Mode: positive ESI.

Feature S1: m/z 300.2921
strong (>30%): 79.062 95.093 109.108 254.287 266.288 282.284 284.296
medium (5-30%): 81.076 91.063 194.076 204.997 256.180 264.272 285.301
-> The ion is C18H38NO2+. A better scan would help confirm this. Some main peaks are unassigned, so the spectrum may be mixed. It comes off at 3.3 min.

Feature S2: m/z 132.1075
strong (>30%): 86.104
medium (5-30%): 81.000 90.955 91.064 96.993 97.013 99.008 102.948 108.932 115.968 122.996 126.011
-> Precursor loses CH2O2 to 86.104. No formula scored well. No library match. It comes off at 3.1 min.

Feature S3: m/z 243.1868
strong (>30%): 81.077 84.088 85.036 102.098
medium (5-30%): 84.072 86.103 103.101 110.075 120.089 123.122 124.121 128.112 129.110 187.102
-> No formula scored well. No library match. It comes off at 2.4 min.

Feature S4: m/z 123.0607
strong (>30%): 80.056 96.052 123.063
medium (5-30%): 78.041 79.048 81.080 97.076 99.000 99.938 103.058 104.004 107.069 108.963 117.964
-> Precursor loses HNCO to 80.056. No formula scored well. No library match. It comes off at 2.3 min.

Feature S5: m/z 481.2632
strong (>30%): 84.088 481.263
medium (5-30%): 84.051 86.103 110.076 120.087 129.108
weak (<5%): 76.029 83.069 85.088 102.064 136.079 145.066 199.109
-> No formula scored well. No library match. It comes off at 2.5 min.

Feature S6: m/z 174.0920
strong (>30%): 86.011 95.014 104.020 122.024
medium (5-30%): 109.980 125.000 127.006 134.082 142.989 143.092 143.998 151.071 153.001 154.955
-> No formula scored well. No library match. It comes off at 3.0 min.

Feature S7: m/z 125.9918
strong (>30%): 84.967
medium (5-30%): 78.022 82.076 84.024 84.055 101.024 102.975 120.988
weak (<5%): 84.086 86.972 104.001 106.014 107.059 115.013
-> Reads as inorganic or metal-containing ion. It comes off at 2.3 min.

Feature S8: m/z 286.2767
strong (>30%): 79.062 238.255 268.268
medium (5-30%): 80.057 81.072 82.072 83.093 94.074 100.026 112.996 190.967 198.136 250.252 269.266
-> Best ion formula, uncertain: C17H36NO2+. A better scan would help confirm this. It comes off at 3.1 min.

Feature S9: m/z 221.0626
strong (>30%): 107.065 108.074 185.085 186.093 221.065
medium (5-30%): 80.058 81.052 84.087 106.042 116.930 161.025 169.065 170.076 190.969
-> Best ion formula, uncertain: C9H15Cl2N2+. A better scan would help confirm this. Some main peaks are unassigned, so the spectrum may be mixed. It comes off at 2.3 min.

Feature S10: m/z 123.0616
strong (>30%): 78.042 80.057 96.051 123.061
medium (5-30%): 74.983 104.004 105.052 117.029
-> Precursor loses H2O to 105.052, HCN to 96.051, HNCO to 80.057. No formula scored well. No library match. It comes off at 2.2 min.

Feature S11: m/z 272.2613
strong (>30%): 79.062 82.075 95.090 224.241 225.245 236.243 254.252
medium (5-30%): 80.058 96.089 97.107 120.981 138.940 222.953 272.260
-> Precursor loses H2O to 254.252, 2 H2O to 236.243. No formula scored well. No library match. It comes off at 3.1 min.

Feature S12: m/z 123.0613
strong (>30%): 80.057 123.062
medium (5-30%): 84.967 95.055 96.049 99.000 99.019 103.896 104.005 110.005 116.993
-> Precursor loses HNCO to 80.057. No formula scored well. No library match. It comes off at 2.2 min.

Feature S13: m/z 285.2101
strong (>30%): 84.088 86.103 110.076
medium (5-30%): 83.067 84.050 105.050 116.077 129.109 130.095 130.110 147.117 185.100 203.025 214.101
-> No formula scored well. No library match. It comes off at 2.4 min.

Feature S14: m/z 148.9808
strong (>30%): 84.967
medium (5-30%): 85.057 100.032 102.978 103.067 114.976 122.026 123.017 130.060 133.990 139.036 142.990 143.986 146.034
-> Reads as inorganic or metal-containing ion. A better scan would help confirm this. It comes off at 2.2 min.

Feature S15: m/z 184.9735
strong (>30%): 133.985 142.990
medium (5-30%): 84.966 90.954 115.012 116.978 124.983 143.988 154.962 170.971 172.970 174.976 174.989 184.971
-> Reads as inorganic or metal-containing ion. It comes off at 2.2 min.

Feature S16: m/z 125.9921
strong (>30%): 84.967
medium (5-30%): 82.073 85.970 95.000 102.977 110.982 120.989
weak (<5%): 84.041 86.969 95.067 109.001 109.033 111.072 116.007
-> Reads as inorganic or metal-containing ion. It comes off at 2.3 min.

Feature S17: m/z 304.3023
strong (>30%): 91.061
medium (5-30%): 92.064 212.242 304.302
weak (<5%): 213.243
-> Best ion formula, uncertain: C21H38N+. A better scan would help confirm this. Some main peaks are unassigned, so the spectrum may be mixed. It comes off at 3.4 min.

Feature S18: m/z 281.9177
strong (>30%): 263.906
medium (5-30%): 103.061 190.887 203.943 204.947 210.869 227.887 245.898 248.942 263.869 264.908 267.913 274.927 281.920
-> Precursor loses 2 H2O to 245.898, 3 H2O to 227.887. No formula scored well. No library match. It comes off at 2.2 min.

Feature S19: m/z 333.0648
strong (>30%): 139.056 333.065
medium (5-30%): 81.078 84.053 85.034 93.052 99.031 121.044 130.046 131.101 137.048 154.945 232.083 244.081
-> Best ion formula, uncertain: C12H14N4NaO4S+. Another ion of the same compound would help confirm this. It comes off at 2.7 min.

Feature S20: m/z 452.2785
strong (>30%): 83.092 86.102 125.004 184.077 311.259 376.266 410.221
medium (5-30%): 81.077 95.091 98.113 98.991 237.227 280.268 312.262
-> Best ion formula, uncertain: C21H43NO7P+. It comes off at 3.4 min.

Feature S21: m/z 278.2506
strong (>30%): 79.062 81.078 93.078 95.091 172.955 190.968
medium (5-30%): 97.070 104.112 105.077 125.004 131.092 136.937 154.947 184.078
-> No formula scored well. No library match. It comes off at 3.4 min.

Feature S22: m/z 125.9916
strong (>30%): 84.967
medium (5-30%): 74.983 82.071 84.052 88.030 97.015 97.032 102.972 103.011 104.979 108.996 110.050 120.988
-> Reads as inorganic or metal-containing ion. A better scan would help confirm this. It comes off at 3.0 min.

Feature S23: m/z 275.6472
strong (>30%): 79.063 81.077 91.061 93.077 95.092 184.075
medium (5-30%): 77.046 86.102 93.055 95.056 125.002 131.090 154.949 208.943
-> No formula scored well. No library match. It comes off at 3.3 min.

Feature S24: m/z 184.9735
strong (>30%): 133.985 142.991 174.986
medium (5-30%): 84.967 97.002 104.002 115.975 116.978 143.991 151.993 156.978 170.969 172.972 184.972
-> Reads as inorganic or metal-containing ion. It comes off at 2.2 min.

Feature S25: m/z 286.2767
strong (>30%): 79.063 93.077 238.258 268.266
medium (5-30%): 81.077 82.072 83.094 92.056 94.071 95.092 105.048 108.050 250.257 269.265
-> Best ion formula, uncertain: C17H36NO2+. A better scan would help confirm this. It comes off at 3.1 min.

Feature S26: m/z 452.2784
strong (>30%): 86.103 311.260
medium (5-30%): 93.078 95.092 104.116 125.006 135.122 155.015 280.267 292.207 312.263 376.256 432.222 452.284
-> Best ion formula, uncertain: C21H43NO7P+. It comes off at 3.3 min.

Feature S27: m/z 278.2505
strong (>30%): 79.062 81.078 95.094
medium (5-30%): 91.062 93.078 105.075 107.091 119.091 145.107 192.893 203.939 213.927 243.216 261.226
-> Best ion formula, uncertain: C18H32NO+. A better scan would help confirm this. Some main peaks are unassigned, so the spectrum may be mixed. It comes off at 3.3 min.

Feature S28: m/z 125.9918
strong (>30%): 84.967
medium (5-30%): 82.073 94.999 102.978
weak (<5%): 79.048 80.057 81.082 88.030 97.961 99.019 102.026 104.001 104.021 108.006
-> Reads as inorganic or metal-containing ion. It comes off at 2.3 min.

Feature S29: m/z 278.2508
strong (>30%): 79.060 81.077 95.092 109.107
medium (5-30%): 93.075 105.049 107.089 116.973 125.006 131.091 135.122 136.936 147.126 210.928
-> No formula scored well. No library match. It comes off at 3.3 min.

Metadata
Organism: Mus musculus
Acquired on: impact
Preparation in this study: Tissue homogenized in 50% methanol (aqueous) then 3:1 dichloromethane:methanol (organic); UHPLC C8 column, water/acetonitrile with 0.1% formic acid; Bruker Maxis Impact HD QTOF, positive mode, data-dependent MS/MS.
This injection: time: 8 weeks post-infection; extract: aqueous (50% methanol); treatment: uninfected control; material: ear tissue, lesion-adjacent edge or matched edge
Dataset: Leishmania major ear infection Apr 2017
